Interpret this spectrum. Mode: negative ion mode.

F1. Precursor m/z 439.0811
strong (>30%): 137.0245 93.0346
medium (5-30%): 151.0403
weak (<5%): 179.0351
Low-mass fragments fit 93.0346 C6H5O-. Tentative formulas, best first: C26H15O7- (score 0.18, explains 100%). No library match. CE 27.5.

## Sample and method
Study organism: Prunus persica
Acquired on: Q Exactive
Study: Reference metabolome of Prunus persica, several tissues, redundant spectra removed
